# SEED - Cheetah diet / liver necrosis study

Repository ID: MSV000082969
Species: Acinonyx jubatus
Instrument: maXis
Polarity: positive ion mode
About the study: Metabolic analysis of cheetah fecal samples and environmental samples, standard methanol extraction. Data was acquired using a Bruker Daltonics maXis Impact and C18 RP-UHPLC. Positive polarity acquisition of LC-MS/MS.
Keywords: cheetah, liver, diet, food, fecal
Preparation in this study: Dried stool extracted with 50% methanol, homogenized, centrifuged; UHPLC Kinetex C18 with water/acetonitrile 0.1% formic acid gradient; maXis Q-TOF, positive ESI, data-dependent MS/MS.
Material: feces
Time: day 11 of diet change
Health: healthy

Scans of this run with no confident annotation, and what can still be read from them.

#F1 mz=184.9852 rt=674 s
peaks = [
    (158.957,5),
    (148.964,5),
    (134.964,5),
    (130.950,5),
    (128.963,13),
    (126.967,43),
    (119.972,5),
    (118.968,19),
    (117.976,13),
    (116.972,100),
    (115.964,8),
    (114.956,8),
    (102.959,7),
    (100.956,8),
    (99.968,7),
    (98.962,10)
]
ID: Reads as inorganic or metal-containing ion. (p = 0.80)

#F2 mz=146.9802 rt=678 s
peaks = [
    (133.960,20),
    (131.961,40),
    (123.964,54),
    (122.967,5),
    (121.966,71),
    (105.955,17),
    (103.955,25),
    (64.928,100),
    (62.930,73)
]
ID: Reads as inorganic or metal-containing ion. (p = 0.80)

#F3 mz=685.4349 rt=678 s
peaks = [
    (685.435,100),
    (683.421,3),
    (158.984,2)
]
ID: The ion is C42H63NaO4P+. Another ion of the same compound would help confirm this.

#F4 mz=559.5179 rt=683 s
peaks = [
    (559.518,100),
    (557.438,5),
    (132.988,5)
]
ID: Reads as inorganic or metal-containing ion. This scan alone may not settle the call. (p = 0.78)

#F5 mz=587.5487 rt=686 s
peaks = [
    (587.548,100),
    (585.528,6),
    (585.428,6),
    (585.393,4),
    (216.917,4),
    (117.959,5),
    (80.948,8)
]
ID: Reads as inorganic or metal-containing ion. (p = 0.80)

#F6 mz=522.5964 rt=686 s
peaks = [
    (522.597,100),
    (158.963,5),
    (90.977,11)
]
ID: Best ion formula, uncertain: C36H76N+. This scan alone may not settle the call.

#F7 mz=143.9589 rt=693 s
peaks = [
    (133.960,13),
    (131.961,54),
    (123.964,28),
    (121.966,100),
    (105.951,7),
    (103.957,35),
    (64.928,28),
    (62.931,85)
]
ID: Reads as inorganic or metal-containing ion. (p = 0.80)

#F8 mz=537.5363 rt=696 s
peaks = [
    (300.308,4),
    (299.306,18,"C18H39N2O+"),
    (283.283,20),
    (282.280,100,"C18H36NO+"),
    (281.296,15,"C18H37N2+")
]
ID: [M+H]+ of C34H68N2O2; a weak lead is N-[2-(hexadecanoylamino)ethyl]hexadecanamide, CCCCCCCCCCCCCCCC(=O)NCCNC(=O)CCCCCCCCCCCCCCC or something close to it. Class: Fatty Acyls. (p = 0.68).
Possible structures for C34H68N2O2 [M+H]+ (probability): 0.68 N-[2-(hexadecanoylamino)ethyl]hexadecanamide, CCCCCCCCCCCCCCCC(=O)NCCNC(=O)CCCCCCCCCCCCCCC; 0.32 something else
